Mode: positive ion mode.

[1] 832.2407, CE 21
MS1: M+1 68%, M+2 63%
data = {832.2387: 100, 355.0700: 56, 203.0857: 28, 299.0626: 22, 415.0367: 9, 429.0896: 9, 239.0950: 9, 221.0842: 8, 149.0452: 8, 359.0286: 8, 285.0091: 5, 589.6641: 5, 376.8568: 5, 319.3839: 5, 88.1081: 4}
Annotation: Reads as siloxane background ion. Estimated probability 0.95. RT 0.5 min.

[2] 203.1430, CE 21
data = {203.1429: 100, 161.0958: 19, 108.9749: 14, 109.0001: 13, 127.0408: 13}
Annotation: Best ion formula, uncertain: C14H19O+. RT 0.5 min.

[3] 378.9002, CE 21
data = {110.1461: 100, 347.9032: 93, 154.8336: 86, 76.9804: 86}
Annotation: Reads as inorganic or metal-containing ion. Estimated probability 0.65. RT 0.6 min.

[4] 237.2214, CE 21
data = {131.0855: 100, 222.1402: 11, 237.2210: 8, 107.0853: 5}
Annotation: Formula: undetermined. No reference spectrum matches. The spectrum may be mixed. RT 0.9 min.

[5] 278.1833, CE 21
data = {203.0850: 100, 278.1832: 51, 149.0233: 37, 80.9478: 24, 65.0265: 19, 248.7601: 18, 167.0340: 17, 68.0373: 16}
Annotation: Best ion formula, uncertain: C17H25O3+. The selected precursor is its M+1 isotope peak. RT 1.0 min.

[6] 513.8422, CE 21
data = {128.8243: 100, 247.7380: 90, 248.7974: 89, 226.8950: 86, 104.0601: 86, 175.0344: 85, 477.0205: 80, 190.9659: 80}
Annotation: Reads as inorganic or metal-containing ion. Estimated probability 0.65. RT 1.1 min.

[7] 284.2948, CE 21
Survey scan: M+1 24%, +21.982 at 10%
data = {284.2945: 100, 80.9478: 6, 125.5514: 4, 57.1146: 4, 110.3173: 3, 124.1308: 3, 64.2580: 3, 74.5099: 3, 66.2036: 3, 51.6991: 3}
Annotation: Best ion formula, uncertain: C18H38NO+. This scan alone may not settle the call. RT 1.2 min.

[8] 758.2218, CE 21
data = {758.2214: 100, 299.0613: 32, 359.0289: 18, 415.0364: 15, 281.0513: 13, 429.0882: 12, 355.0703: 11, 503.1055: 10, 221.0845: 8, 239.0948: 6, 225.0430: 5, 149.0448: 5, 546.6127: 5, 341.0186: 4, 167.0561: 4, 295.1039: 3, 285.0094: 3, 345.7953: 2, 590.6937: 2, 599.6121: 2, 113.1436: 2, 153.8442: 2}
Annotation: Formula: undetermined. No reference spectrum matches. The spectrum may be mixed. RT 1.6 min.

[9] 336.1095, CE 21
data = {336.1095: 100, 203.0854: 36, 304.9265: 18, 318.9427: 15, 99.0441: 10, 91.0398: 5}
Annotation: Tentatively Penicillin G, CC1(C)SC2C(NC(=O)Cc3ccccc3)C(=O)N2C1C(=O)O or a related isomer (C16H18N2O4S, [M+H]+). The selected precursor is its M+1 isotope peak. Estimated probability 0.58. RT 2.0 min.

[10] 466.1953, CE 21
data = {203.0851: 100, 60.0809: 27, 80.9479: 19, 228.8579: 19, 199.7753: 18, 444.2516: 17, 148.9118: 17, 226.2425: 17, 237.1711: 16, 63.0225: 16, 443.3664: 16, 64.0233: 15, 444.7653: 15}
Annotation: Formula: undetermined. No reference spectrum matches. RT 2.2 min.

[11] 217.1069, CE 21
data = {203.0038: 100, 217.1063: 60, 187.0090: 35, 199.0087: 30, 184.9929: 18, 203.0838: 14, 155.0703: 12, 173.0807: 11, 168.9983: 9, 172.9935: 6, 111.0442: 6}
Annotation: Best ion formula, uncertain: C10H17O5+. This spectrum alone may not be enough to confirm it. The spectrum may be mixed. RT 2.3 min.

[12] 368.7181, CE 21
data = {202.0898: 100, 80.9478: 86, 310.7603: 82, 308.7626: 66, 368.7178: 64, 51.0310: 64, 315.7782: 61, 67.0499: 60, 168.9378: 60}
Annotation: Reads as inorganic or metal-containing ion. Estimated probability 0.65. RT 2.9 min.

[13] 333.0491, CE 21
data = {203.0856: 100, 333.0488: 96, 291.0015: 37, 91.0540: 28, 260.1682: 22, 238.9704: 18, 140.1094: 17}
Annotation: Mass differences fit C3H6 to 291.0015. Formula: undetermined. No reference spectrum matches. The spectrum may be mixed. RT 2.9 min.

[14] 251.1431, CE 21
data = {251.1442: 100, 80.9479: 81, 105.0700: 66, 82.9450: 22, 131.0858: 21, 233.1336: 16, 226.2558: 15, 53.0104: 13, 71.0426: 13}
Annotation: Best ion formula, uncertain: C18H19O+. Possibly formed in the source. The spectrum may be mixed. RT 3.0 min.

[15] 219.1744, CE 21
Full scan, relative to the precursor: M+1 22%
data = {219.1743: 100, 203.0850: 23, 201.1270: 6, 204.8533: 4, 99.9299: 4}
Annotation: Best ion formula, uncertain: C15H23O+. RT 3.3 min.

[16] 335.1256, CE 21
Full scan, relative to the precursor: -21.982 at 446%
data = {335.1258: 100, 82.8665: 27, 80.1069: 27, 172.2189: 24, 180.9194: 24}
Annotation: Composition C19H20NaO4+; not identified further. Another ion of the same compound would help confirm this. RT 3.4 min.

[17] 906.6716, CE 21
data = {203.0849: (100, "C16H11+"), 355.0707: (49, "C8H19O15+"), 906.6736: (39, "C45H96NO16+ (precursor)"), 429.0883: 28, 149.0451: (28, "C5H9O5+"), 546.6483: 20, 221.0843: (19, "C15H11NO+•"), 117.0914: (19, "C6H13O2+"), 249.1396: 18, 359.0291: 18, 197.8196: 16, 189.8068: 16}
Annotation: Best ion formula, uncertain: C45H96NO16+. This spectrum alone may not be enough to confirm it. Estimated probability 0.66. The spectrum may be mixed. RT 3.8 min.
Structure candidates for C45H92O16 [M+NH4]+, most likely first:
0.30 CCCCCCCCCCCCCCCOCCOCCOCCOCCOCCOCCOCCOCCOCCOCCOCCOCCOCCOCCOCCO
0.70 none of these

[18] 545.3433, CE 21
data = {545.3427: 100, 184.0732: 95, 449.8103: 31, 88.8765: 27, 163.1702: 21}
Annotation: Best ion formula, uncertain: C28H51NO7P+. The selected precursor is its M+1 isotope peak. Estimated probability 0.89. RT 4.0 min.

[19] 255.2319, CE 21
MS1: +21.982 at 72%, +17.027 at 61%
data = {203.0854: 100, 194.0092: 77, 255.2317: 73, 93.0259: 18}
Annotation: Best ion formula, uncertain: C16H31O2+. Some main peaks are unassigned, so the spectrum may be mixed. RT 4.1 min.

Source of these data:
Organism: Homo sapiens; human cytomegalovirus
Mass spectrometer: Thermo Orbitrap Exploris 240
Preparation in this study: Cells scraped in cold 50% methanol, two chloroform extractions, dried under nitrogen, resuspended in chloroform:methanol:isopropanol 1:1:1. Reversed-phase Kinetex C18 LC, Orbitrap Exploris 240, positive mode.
This injection: treatment: HCMV infection with phosphonoacetic acid; dose: 100 ug/mL; time: 72 hours post infection; strain: primary human foreskin fibroblasts (HFF); material: cultured primary fibroblast cells; method: positive mode, reversed phase C18
Title: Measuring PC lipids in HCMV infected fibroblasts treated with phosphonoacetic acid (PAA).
